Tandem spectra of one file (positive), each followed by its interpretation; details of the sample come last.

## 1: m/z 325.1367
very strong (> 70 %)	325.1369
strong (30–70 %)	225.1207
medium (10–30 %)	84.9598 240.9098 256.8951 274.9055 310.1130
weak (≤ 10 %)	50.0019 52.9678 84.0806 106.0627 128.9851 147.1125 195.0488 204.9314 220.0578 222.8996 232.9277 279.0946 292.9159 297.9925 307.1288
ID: Tentative composition C13H22N2NaO6+. Observed at 0.3 min.

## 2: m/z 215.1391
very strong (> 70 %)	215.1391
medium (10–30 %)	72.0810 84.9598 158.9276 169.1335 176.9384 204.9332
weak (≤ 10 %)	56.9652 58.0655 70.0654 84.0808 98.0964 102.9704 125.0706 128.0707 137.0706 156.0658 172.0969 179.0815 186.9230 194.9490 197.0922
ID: Tentative composition C10H19N2O3+. Observed at 0.4 min.

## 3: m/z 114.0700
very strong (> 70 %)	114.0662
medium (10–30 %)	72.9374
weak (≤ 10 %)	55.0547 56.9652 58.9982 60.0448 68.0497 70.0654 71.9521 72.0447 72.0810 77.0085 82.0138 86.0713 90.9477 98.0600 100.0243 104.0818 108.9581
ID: Fragments with one fitting formula: 55.0547 C4H7+. No confident formula. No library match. Observed at 0.3 min.

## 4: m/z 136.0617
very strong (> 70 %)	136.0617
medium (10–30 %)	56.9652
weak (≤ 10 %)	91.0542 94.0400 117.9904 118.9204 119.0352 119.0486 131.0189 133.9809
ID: Composition C5H6N5+; not identified further. Observed at 0.3 min.

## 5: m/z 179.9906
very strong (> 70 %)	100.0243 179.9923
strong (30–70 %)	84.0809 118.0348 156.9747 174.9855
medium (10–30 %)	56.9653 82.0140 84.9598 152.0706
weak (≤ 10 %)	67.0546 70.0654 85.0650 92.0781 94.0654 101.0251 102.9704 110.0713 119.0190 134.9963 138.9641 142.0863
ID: Precursor loses HPO3 to 100.0243, H3PO4 to 82.0140. No confident formula. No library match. Observed at 0.3 min.

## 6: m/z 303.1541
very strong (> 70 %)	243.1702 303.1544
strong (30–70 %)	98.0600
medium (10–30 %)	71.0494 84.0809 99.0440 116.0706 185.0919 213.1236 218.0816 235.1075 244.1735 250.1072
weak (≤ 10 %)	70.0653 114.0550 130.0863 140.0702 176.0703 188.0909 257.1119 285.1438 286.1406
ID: Tentative composition C13H23N2O6+. Confidence 0.64. Observed at 0.4 min.
Structure candidates for C13H22N2O6 [M+H]+, most likely first: Mycosporine glutaminol, COC1=C(NC(CO)CCC(N)=O)CC(O)(CO)CC1=O: 0.11; none of these: 0.89
Peak assignments: 70.0653 C4H8N+; 71.0494 C4H7O+; 84.0809 C5H10N+; 98.0600 C5H8NO+; 99.0440 C5H7O2+; 114.0550 C5H8NO2+ loss of C8H15NO4; 116.0706 C5H10NO2+ loss of C8H13NO4; 130.0863 C6H12NO2+ loss of C7H11NO4; 140.0702 C7H10NO2+ loss of C6H13NO4; 176.0703 C10H10NO2+ loss of C3H13NO4; 185.0919 C8H13N2O3+ loss of C5H10O3; 188.0909 C8H14NO4+ loss of C5H9NO2; 213.1236 C10H17N2O3+ loss of C3H6O3; 218.0816 C12H12NO3+ loss of CH11NO3; 235.1075 C12H15N2O3+ loss of CH8O3; 250.1072 C13H16NO4+ loss of 2 H2O + NH3; 257.1119 C11H17N2O5+ loss of C2H6O; 285.1438 C13H21N2O5+ loss of H2O; 303.1544 C13H23N2O6+ precursor

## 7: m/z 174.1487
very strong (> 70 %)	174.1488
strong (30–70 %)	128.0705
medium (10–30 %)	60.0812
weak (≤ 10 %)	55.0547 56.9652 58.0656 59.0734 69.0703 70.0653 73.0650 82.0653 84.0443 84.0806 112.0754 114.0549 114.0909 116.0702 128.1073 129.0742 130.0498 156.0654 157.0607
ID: Composition C9H20NO2+; not identified further. Confidence 0.99. Observed at 0.4 min.
Peak assignments: 58.0656 C3H8N+ loss of C6H12O2; 60.0812 C3H10N+ loss of C6H10O2; 69.0703 C5H9+ loss of C4H11NO2; 70.0653 C4H8N+ loss of C5H12O2; 73.0650 C4H9O+ loss of C5H11NO; 82.0653 C5H8N+ loss of C4H12O2; 84.0443 C4H6NO+ loss of C5H14O; 128.1073 C7H14NO+ loss of C2H6O; 174.1488 C9H20NO2+ precursor

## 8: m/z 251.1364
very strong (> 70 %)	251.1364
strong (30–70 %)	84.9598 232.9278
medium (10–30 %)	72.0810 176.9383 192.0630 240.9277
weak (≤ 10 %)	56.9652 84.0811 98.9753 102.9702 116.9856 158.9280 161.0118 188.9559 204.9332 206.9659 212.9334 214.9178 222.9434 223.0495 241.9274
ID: Composition C11H20N2NaO3+; not identified further. This ion alone may not settle the call. Observed at 0.3 min.

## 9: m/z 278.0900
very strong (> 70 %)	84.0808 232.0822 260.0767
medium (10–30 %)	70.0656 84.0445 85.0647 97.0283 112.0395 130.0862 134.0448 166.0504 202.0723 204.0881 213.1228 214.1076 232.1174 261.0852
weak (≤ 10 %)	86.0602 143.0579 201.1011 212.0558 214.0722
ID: Fragments with one fitting formula: 130.0862 C6H12NO2+, 112.0395 C5H6NO2+, 97.0283 C5H5O2+, 86.0602 C4H8NO+, 85.0647 C5H9O+, 84.0808 C5H10N+, 84.0445 C4H6NO+, 70.0656 C4H8N+. Commonly read as 84.0808 (lysine or pipecolate immonium), 84.0445 (glutamate or glutamine fragment), though other structures fit. No confident formula. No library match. Observed at 0.5 min.

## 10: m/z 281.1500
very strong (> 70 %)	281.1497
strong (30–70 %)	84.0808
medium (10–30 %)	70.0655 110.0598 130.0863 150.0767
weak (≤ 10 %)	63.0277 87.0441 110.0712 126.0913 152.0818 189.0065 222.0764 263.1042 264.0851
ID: Tentative composition C14H21N2O4+. A better scan would help confirm this. Confidence 0.82. Observed at 0.4 min.
Peak assignments: 70.0655 C4H8N+; 84.0808 C5H10N+ loss of C9H11NO4; 87.0441 C4H7O2+ loss of C10H14N2O2; 110.0598 C6H8NO+ loss of C8H13NO3; 126.0913 C7H12NO+ loss of C7H9NO3; 130.0863 C6H12NO2+ loss of C8H9NO2; 150.0767 C5H12NO4+ loss of C9H9N; 222.0764 C11H12NO4+ loss of C3H9N; 281.1497 C14H21N2O4+ precursor

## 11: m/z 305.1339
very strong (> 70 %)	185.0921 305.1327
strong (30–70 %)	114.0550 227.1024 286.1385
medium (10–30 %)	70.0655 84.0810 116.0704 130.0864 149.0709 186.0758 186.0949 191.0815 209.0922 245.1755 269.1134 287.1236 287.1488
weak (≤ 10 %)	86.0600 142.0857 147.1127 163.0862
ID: Ion C12H21N2O7+, likely [M+H]+ of C12H20N2O7; structure open. Likely class: Diazines. A better scan would help confirm this. Confidence 0.91. Observed at 0.3 min.
Structure candidates for C12H20N2O7 [M+H]+, most likely first: OCC(O)C(O)Cc1cncc(C(O)C(O)C(O)CO)n1: 0.08; Deoxyfructosazine, OCC(O)C(O)Cc1cnc(C(O)C(O)C(O)CO)cn1: 0.05; none of these: 0.87
Peak assignments: 70.0655 C4H8N+; 84.0810 C5H10N+; 86.0600 C4H8NO+; 114.0550 C5H8NO2+ loss of C7H13NO5; 116.0704 C5H10NO2+ loss of C7H11NO5; 130.0864 C6H12NO2+ loss of C6H9NO5; 142.0857 C7H12NO2+ loss of C5H9NO5; 147.1127 C6H15N2O2+ loss of C6H6O5; 149.0709 C8H9N2O+ loss of C4H12O6; 163.0862 C9H11N2O+ loss of C3H10O6; 185.0921 C8H13N2O3+ loss of C4H8O4; 186.0758 C8H12NO4+ loss of C4H9NO3; 191.0815 C10H11N2O2+ loss of C2H10O5; 209.0922 C10H13N2O3+ loss of C2H8O4; 227.1024 C10H15N2O4+ loss of C2H6O3; 269.1134 C12H17N2O5+ loss of 2 H2O; 287.1236 C12H19N2O6+ loss of H2O; 305.1327 C12H21N2O7+ precursor

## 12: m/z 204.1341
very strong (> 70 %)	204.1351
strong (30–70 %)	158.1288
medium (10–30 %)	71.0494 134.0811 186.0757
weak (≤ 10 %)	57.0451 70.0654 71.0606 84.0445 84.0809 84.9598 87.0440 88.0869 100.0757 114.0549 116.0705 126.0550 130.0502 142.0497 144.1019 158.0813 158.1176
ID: Tentative composition C8H18N3O3+. Confidence 0.74. Observed at 0.4 min.
Peak assignments: 57.0451 C2H5N2+ loss of C6H13NO3; 70.0654 C4H8N+ loss of C4H10N2O3; 71.0494 C4H7O+ loss of C4H11N3O2; 71.0606 C3H7N2+ loss of C5H11NO3; 84.0445 C4H6NO+ loss of C4H12N2O2; 84.0809 C5H10N+ loss of C3H8N2O3; 87.0440 C4H7O2+ loss of C4H11N3O; 88.0869 C3H10N3+ loss of C5H8O3; 100.0757 C5H10NO+ loss of C3H8N2O2; 114.0549 C5H8NO2+ loss of C3H10N2O; 116.0705 C5H10NO2+ loss of C3H8N2O; 126.0550 C6H8NO2+ loss of C2H10N2O; 130.0502 C5H8NO3+ loss of C3H10N2; 134.0811 C5H12NO3+ loss of C3H6N2; 144.1019 C7H14NO2+ loss of CH4N2O; 158.0813 C7H12NO3+ loss of CH6N2; 158.1288 C7H16N3O+ loss of CH2O2; 204.1351 C8H18N3O3+ precursor

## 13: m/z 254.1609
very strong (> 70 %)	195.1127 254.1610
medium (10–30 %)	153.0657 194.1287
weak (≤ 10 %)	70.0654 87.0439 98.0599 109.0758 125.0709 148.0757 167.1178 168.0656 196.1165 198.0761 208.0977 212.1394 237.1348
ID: [M+H]+ of C11H19N5O2; a weak lead is Verpacamide A, NC(N)=NCCCC1NC(=O)C2CCCN2C1=O or something close to it. Likely class: Carboxylic acids and derivatives. Confidence 0.59. Observed at 0.4 min.
Structure candidates for C11H19N5O2 [M+H]+, most likely first: Verpacamide A, NC(N)=NCCCC1NC(=O)C2CCCN2C1=O: 0.59; none of these: 0.41
Peak assignments: 70.0654 C4H8N+ loss of C7H12N4O2; 153.0657 C7H9N2O2+ loss of C4H11N3; 167.1178 C9H15N2O+ loss of C2H5N3O; 194.1287 C10H16N3O+ loss of CH4N2O; 195.1127 C10H15N2O2+ loss of CH5N3; 237.1348 C11H17N4O2+ loss of NH3; 254.1610 C11H20N5O2+ precursor

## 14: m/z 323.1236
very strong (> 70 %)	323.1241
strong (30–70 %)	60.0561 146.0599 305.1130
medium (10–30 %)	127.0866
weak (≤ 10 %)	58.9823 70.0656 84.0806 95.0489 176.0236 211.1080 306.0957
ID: Tentative composition C15H19N2O6+. Confidence 0.76. Observed at 0.4 min.
Structure candidates for C15H18N2O6 [M+H]+, most likely first: 2-(3-ethoxycarbonylpiperidin-1-yl)-5-nitrobenzoic acid, CCOC(=O)C1CCCN(c2ccc([N+](=O)[O-])cc2C(=O)O)C1: 0.11; none of these: 0.89
Peak assignments: 70.0656 C4H8N+; 84.0806 C5H10N+; 95.0489 C6H7O+; 127.0866 C6H11N2O+ loss of C9H8O5; 146.0599 C9H8NO+ loss of C6H11NO5; 211.1080 C10H15N2O3+ loss of C5H4O3; 305.1130 C15H17N2O5+ loss of H2O; 306.0957 C15H16NO6+ loss of NH3; 323.1241 C15H19N2O6+ precursor

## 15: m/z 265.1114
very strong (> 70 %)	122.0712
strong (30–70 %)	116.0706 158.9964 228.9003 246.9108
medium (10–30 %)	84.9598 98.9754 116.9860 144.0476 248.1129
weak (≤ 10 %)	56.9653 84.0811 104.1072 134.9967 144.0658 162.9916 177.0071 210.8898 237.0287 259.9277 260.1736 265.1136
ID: Tentative composition C12H17N4OS+. Some main peaks are unassigned, so the spectrum may be mixed. Observed at 0.3 min.

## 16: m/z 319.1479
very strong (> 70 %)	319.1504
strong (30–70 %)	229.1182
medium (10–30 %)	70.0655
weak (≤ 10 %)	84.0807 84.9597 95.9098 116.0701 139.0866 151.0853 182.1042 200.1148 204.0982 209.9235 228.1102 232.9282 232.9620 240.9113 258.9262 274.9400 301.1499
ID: Fragments with one fitting formula: 139.0866 C7H11N2O+, 116.0701 C5H10NO2+, 84.0807 C5H10N+, 70.0655 C4H8N+. Commonly read as 70.0655 (proline immonium), though other structures fit. No confident formula. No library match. Observed at 0.3 min.

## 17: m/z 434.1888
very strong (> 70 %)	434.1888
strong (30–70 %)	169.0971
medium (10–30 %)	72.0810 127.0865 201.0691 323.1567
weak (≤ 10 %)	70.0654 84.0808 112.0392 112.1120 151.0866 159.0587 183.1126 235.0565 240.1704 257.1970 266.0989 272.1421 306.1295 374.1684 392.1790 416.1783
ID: Ion C17H32N5O4S2+, likely [M+H]+ of C17H31N5O4S2; structure open. Likely class: Carboxylic acids and derivatives. Confidence 0.87. Observed at 0.4 min.
Peak assignments: 70.0654 C4H8N+; 72.0810 C4H10N+; 84.0808 C5H10N+; 112.0392 C5H6NO2+; 112.1120 C7H14N+; 127.0865 C6H11N2O+; 151.0866 C8H11N2O+; 159.0587 C6H11N2OS+; 169.0971 C8H13N2O2+; 183.1126 C9H15N2O2+; 240.1704 C12H22N3O2+ loss of C5H10N2O2S2; 257.1970 C12H25N4O2+ loss of C5H7NO2S2; 266.0989 C9H20N3O2S2+ loss of C8H12N2O2; 272.1421 C12H22N3O2S+ loss of C5H10N2O2S; 306.1295 C12H24N3O2S2+ loss of C5H8N2O2; 323.1567 C12H27N4O2S2+ loss of C5H5NO2; 374.1684 C15H28N5O2S2+ loss of C2H4O2; 392.1790 C15H30N5O3S2+ loss of C2H2O; 416.1783 C17H30N5O3S2+ loss of H2O; 434.1888 C17H32N5O4S2+ precursor

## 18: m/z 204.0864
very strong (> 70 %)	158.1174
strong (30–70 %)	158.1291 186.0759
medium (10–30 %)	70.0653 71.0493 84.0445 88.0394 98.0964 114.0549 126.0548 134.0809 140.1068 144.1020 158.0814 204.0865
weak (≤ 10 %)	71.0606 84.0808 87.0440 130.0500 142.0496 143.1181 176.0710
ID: Ion C8H14NO5+, likely [M+H]+ of C8H13NO5; structure open. Confidence 0.73. Observed at 0.4 min.
Peak assignments: 70.0653 C4H8N+ loss of C4H6O5; 71.0493 C4H7O+ loss of C4H7NO4; 84.0445 C4H6NO+ loss of C4H8O4; 84.0808 C5H10N+ loss of C3H4O5; 87.0440 C4H7O2+ loss of C4H7NO3; 88.0394 C3H6NO2+ loss of C5H8O3; 98.0964 C6H12N+ loss of C2H2O5; 114.0549 C5H8NO2+ loss of C3H6O3; 126.0548 C6H8NO2+ loss of C2H6O3; 130.0500 C5H8NO3+ loss of C3H6O2; 134.0809 C5H12NO3+ loss of C3H2O2; 142.0496 C6H8NO3+ loss of C2H6O2; 158.0814 C7H12NO3+ loss of CH2O2; 186.0759 C8H12NO4+ loss of H2O; 204.0865 C8H14NO5+ precursor

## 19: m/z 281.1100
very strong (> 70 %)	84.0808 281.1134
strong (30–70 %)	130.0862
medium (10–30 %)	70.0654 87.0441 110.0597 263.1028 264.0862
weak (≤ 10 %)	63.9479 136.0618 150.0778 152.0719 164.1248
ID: Fragments with one fitting formula: 136.0618 C5H6N5+, 130.0862 C6H12NO2+, 87.0441 C4H7O2+, 84.0808 C5H10N+, 70.0654 C4H8N+. Commonly read as 84.0808 (lysine or pipecolate immonium), 70.0654 (proline immonium), though other structures fit. No confident formula. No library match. Observed at 0.4 min.

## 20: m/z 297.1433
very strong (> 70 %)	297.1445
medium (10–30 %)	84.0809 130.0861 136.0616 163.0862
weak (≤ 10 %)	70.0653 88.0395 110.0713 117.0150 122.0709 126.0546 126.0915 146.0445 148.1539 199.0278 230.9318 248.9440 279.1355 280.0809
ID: Tentative composition C14H21N2O5+. A better scan would help confirm this. Confidence 0.87. Observed at 0.4 min.
Peak assignments: 70.0653 C4H8N+; 84.0809 C5H10N+; 88.0395 C3H6NO2+; 126.0546 C6H8NO2+ loss of C8H13NO3; 126.0915 C7H12NO+ loss of C7H9NO4; 130.0861 C6H12NO2+ loss of C8H9NO3; 146.0445 C5H8NO4+ loss of C9H13NO; 163.0862 C9H11N2O+ loss of C5H10O4; 297.1445 C14H21N2O5+ precursor

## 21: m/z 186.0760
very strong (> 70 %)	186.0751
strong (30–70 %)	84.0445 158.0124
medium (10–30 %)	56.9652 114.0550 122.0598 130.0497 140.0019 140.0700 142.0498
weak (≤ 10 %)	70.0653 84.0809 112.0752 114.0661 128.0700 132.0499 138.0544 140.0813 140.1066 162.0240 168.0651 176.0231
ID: Ion C8H12NO4+, likely [M+H]+ of C8H11NO4; structure open. Confidence 0.77. Observed at 0.3 min.
Peak assignments: 70.0653 C4H8N+ loss of C4H4O4; 84.0445 C4H6NO+ loss of C4H6O3; 84.0809 C5H10N+ loss of C3H2O4; 112.0752 C6H10NO+ loss of C2H2O3; 114.0550 C5H8NO2+ loss of C3H4O2; 122.0598 C7H8NO+ loss of CH2O2 + H2O; 128.0700 C6H10NO2+ loss of C2H2O2; 130.0497 C5H8NO3+ loss of C3H4O; 138.0544 C7H8NO2+ loss of CH4O2; 140.0700 C7H10NO2+ loss of CH2O2; 142.0498 C6H8NO3+ loss of C2H4O; 168.0651 C8H10NO3+ loss of H2O; 186.0751 C8H12NO4+ precursor

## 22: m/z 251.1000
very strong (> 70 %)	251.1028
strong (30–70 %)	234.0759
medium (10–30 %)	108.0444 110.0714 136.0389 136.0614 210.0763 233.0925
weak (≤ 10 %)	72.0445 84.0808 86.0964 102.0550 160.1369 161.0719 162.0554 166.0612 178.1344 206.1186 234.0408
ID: Fragments with one fitting formula: 108.0444 C6H6NO+, 102.0550 C4H8NO2+, 86.0964 C5H12N+, 84.0808 C5H10N+, 72.0445 C3H6NO+. No confident formula. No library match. Observed at 0.4 min.

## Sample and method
Organism or sample type: Mus musculus
MS platform: Q Exactive
Preparation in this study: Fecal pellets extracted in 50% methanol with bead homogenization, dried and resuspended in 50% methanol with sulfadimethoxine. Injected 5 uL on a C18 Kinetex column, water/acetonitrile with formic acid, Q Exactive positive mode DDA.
Sample: social defeat: SD; latitude and longitude as deposited: 40.10 N, 107.25 W; time: day -1; material: feces; setting: normal light:dark cycle; method: C18 reverse phase, positive mode, Q Exactive; strain: C57BL/6N; treatment: vehicle (borate-buffered saline)
Study: ONR Primary - Stool
